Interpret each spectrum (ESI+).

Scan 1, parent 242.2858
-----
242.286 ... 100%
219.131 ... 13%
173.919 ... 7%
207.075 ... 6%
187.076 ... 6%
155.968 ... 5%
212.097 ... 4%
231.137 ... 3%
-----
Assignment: Tentative composition C16H36N+. A better scan would help confirm this. tR 6.7 min.

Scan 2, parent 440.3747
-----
440.376 ... 100% [C26H50NO4+ (precursor)]
128.073 ... 77% [C6H10NO2+]
394.374 ... 34% [C25H48NO2+]
259.983 ... 7%
149.061 ... 6% [C9H9O2+]
395.379 ... 6%
213.995 ... 5%
315.091 ... 5%
395.321 ... 5% [C24H43O4+]
188.098 ... 5%
425.375 ... 5%
359.230 ... 5%
283.070 ... 5%
142.088 ... 4% [C7H12NO2+]
211.993 ... 4%
437.491 ... 4%
311.135 ... 4%
241.976 ... 4%
438.148 ... 4%
361.148 ... 4%
325.123 ... 4%
353.285 ... 4%
422.268 ... 4%
276.118 ... 4%
128.039 ... 3%
189.003 ... 3%
309.119 ... 3%
382.241 ... 3%
-----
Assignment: Tentative composition C26H50NO4+. Confidence 0.66. tR 6.7 min.

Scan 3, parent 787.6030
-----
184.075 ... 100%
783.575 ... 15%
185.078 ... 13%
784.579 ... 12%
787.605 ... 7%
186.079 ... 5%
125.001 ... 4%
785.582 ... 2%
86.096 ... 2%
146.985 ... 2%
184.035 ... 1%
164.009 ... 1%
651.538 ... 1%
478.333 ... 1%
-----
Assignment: Ion formula C44H85NO8P+; adduct and structure open. Likely class: Glycerophospholipids. What was isolated is the M+1 isotope of that ion. Confidence 0.92. tR 6.7 min.

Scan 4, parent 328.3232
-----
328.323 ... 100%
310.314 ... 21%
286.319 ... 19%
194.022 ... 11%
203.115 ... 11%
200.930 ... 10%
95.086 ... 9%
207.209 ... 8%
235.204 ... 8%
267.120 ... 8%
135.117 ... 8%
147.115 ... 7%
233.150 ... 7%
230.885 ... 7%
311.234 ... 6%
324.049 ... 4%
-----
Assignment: Tentative composition C20H42NO2+. tR 6.9 min.

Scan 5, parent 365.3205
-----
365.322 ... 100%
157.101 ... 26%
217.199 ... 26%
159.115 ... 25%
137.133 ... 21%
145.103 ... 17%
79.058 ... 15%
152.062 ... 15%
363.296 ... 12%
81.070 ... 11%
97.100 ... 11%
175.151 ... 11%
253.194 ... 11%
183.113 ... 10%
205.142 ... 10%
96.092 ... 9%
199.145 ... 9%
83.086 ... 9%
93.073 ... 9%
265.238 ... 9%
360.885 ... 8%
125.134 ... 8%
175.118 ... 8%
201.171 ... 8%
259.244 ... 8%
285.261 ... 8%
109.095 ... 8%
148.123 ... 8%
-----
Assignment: Fragments with one fitting formula: 145.103 C11H13+, 125.134 C9H17+, 83.086 C6H11+, 81.070 C6H9+. tR 6.9 min.

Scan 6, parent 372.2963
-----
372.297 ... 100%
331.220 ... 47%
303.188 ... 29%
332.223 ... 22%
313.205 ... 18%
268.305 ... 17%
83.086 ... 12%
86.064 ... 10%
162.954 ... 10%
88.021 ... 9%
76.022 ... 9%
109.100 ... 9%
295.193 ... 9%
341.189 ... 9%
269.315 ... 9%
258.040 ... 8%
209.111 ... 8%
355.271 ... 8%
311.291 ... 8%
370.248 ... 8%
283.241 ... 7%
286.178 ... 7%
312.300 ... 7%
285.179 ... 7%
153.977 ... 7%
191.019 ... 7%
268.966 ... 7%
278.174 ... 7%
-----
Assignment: Losses from the precursor: NH3 to 355.271. Fragments with one fitting formula: 83.086 C6H11+. tR 6.9 min.

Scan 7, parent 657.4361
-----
323.188 ... 100% [C18H27O5+]
545.313 ... 76% [C31H45O8+]
267.125 ... 68% [C14H19O5+]
163.113 ... 39% [C11H15O+]
489.252 ... 39% [C27H37O8+]
527.301 ... 31% [C31H43O7+]
219.176 ... 25% [C15H23O+]
546.323 ... 25%
259.171 ... 24% [C17H23O2+]
415.174 ... 16%
471.236 ... 13%
490.252 ... 11%
379.251 ... 10% [C22H35O5+]
149.060 ... 10% [C9H9O2+]
433.183 ... 9%
528.308 ... 9%
324.191 ... 9%
268.128 ... 8%
639.430 ... 7% [C39H59O7+]
583.370 ... 5% [C35H51O7+]
601.384 ... 5%
260.177 ... 5%
164.117 ... 5%
220.180 ... 5%
203.110 ... 5% [C13H15O2+]
472.249 ... 5%
416.186 ... 4%
640.428 ... 4%
-----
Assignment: Tentatively CC(C)(C)c1cc(CCC(=O)OCC(CO)(CO)COC(=O)CCc2cc(C(C)(C)C)c(O)c(C(C)(C)C)c2)cc(C(C)(C)C)c1O or a related isomer (C39H60O8, [M+H]+). Likely class: Benzene and substituted derivatives. Confidence 0.52. tR 7.0 min.
Chance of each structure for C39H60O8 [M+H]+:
- CC(C)(C)c1cc(CCC(=O)OCC(CO)(CO)COC(=O)CCc2cc(C(C)(C)C)c(O)c(C(C)(C)C)c2)cc(C(C)(C)C)c1O, p=0.36
- CC(C)(C)c1cc(CCC(=O)OCC(C)(COC(=O)CCc2cc(C(C)(C)C)c(O)c(C(C)(C)C)c2)C(O)O)cc(C(C)(C)C)c1O, p=0.04
- something else, p=0.60

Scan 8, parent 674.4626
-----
219.175 ... 100% [C15H23O+]
267.124 ... 99% [C14H19O5+]
545.312 ... 94% [C31H45O8+]
323.183 ... 59% [C25H23+]
671.419 ... 55%
674.464 ... 43% [C39H64NO8+ (precursor)]
433.187 ... 31% [C23H29O8+]
546.317 ... 28%
268.132 ... 28%
324.189 ... 27%
163.114 ... 26% [C11H15O+]
184.070 ... 25%
415.177 ... 24%
527.306 ... 23%
672.422 ... 21%
401.225 ... 20%
601.384 ... 19% [C35H53O8+]
528.304 ... 17%
205.120 ... 16%
268.093 ... 15%
586.677 ... 15%
323.224 ... 13% [C19H31O4+]
602.368 ... 13% [C34H52NO8+]
617.371 ... 13%
541.581 ... 13%
303.179 ... 12% [C22H23O+]
121.061 ... 11%
489.246 ... 11%
-----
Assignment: Tentatively CC(C)(C)c1cc(CCC(=O)OCC(CO)(CO)COC(=O)CCc2cc(C(C)(C)C)c(O)c(C(C)(C)C)c2)cc(C(C)(C)C)c1O or a related isomer (C39H60O8, [M+NH4]+). Likely class: Benzene and substituted derivatives. Confidence 0.51. tR 7.0 min.
Chance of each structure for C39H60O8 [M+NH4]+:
- CC(C)(C)c1cc(CCC(=O)OCC(CO)(CO)COC(=O)CCc2cc(C(C)(C)C)c(O)c(C(C)(C)C)c2)cc(C(C)(C)C)c1O, p=0.44
- something else, p=0.56

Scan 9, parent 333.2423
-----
333.242 ... 100% [C19H34NaO3+ (precursor)]
150.066 ... 11%
199.155 ... 5%
331.308 ... 4%
149.058 ... 4% [C7H10NaO2+]
-----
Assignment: Tentative composition C19H34NaO3+. This ion alone may not settle the call. Confidence 0.85. tR 7.1 min.

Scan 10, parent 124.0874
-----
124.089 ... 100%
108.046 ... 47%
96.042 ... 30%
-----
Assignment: Tentative composition C6H10N3+. A better scan would help confirm this. tR 7.1 min.

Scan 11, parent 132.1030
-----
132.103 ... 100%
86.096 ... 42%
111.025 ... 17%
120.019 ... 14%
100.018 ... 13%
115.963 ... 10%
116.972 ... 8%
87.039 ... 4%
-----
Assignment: Ion C6H14NO2+, likely [M+H]+ of C6H13NO2; structure open. tR 7.1 min.

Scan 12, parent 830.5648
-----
184.076 ... 100%
830.566 ... 99% [C46H82NNaO8P+ (precursor)]
647.502 ... 43%
651.535 ... 41%
146.984 ... 39%
648.508 ... 31%
649.512 ... 24%
771.499 ... 24% [C43H73NaO8P+]
86.096 ... 20% [C5H12N+]
772.492 ... 15% [C42H72NNaO8P+]
648.463 ... 14%
828.550 ... 13%
771.448 ... 12%
187.016 ... 9%
183.117 ... 9%
145.103 ... 9% [C11H13+]
626.528 ... 8%
627.538 ... 8%
625.523 ... 7%
628.530 ... 7%
758.542 ... 7%
257.153 ... 6%
147.984 ... 6%
205.067 ... 6% [C15H9O+]
303.194 ... 6% [C17H28NaO3+]
515.238 ... 6%
625.554 ... 6%
649.629 ... 6% [C44H82NaO+]
-----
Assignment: Tentative composition C46H82NNaO8P+. Likely class: Glycerophospholipids. A better scan would help confirm this. Confidence 0.84. tR 7.2 min.

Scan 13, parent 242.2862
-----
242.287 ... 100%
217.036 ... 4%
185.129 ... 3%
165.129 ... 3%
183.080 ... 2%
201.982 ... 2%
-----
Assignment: Tentative composition C16H36N+. A better scan would help confirm this. tR 7.2 min.

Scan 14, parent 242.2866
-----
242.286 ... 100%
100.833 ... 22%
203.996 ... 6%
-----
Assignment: Tentative composition C16H36N+. A better scan would help confirm this. tR 7.2 min.

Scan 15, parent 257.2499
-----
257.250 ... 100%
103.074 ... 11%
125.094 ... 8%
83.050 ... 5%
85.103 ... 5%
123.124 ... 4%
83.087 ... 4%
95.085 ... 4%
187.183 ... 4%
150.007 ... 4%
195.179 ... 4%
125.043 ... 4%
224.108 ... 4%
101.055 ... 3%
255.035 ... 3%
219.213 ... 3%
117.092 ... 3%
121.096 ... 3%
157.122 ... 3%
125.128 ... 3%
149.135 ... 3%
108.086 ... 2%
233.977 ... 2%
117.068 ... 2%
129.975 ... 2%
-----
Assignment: Tentative composition C16H33O2+. A better scan would help confirm this. tR 7.3 min.

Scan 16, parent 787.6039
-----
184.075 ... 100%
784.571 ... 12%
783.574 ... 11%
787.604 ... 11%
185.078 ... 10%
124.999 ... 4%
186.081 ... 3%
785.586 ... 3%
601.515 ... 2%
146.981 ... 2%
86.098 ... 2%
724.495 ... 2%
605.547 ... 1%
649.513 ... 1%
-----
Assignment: Ion formula C44H85NO8P+; adduct and structure open. Likely class: Glycerophospholipids. What was isolated is the M+1 isotope of that ion. Confidence 0.96. tR 7.4 min.

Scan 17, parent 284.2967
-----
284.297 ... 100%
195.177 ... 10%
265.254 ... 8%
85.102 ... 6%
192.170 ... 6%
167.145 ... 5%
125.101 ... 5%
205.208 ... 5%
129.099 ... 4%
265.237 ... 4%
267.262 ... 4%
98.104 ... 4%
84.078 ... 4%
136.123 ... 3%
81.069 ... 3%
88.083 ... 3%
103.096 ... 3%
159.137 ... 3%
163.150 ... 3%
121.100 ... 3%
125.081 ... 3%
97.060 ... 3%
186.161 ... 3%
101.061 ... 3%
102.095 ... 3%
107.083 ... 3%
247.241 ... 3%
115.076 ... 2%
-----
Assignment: Tentative composition C18H38NO+. A better scan would help confirm this. tR 7.6 min.

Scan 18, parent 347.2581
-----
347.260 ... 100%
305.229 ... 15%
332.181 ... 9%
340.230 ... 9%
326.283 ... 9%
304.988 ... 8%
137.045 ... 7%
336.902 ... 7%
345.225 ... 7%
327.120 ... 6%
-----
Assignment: Tentative composition C20H36NaO3+. This ion alone may not settle the call. tR 7.7 min.

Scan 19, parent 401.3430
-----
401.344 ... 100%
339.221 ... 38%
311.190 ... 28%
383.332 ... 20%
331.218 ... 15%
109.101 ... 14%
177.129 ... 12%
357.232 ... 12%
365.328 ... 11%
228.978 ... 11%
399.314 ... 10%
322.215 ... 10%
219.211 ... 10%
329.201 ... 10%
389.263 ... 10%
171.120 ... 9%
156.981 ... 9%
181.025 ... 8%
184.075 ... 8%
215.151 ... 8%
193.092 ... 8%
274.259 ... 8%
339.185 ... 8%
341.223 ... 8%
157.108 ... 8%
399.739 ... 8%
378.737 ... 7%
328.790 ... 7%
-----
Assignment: Tentative composition C27H45O2+. tR 7.8 min.

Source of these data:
Organism or sample type: Mus musculus
Instrument: Bruker impact HD (Q-TOF)
Sample metadata: time: embryonic day 17.5; material: fetal brain
Data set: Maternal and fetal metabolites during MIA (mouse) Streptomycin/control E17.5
